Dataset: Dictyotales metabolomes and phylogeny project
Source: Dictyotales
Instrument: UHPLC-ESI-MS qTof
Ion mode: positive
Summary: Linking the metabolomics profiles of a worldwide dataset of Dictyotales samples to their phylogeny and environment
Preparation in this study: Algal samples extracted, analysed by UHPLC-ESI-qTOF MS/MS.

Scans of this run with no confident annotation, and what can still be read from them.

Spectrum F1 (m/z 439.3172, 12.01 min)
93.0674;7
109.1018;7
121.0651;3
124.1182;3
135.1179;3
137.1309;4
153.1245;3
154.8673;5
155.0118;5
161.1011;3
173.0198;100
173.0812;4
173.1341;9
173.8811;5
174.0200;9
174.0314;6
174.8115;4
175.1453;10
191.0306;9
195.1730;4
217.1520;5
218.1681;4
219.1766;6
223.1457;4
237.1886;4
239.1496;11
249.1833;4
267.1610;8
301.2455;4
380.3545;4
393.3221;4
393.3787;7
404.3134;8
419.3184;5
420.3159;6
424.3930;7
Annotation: Ion formula probably C27H44NaO3+.

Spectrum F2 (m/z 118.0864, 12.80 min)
55.0544;20 [C4H7+ (loss of CH5NO2)]
58.0651;31 [C3H8N+ (loss of C2H4O2)]
59.0623;18
60.0441;100 [C2H6NO+ (loss of C3H6O)]
61.0620;8
71.9530;6
72.0434;6
72.0822;5
102.9479;5
104.0658;8
104.9850;11
112.9552;7
118.0892;23
Annotation: Ion formula probably C5H12NO2+. The call may need more than this one scan.

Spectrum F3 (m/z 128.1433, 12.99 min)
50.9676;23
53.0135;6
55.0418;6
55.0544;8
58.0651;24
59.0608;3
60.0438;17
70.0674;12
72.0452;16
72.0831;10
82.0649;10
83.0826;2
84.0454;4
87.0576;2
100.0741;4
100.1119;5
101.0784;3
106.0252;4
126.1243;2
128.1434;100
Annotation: C8H18N+; most likely C8H17N as [M+H]+. No structure assigned.

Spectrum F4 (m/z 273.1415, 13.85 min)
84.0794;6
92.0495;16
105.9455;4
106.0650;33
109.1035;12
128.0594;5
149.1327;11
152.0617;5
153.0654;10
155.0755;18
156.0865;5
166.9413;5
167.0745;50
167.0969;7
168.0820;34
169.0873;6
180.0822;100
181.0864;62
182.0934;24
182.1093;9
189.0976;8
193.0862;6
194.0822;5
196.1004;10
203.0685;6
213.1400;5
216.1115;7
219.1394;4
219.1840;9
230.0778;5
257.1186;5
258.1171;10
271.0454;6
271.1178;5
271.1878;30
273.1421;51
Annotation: Ion formula probably C16H21N2S+.

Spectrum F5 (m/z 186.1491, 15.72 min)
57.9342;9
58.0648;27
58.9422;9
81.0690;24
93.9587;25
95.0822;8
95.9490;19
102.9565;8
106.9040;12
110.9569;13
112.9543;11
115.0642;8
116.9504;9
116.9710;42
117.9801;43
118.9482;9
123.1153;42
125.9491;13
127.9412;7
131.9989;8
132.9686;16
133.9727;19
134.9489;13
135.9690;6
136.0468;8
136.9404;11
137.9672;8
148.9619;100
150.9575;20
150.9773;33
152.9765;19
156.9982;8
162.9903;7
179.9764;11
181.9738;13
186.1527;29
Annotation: Ion formula probably C10H20NO2+. A better scan would help confirm this. Much of the strong signal is not assigned to this ion.
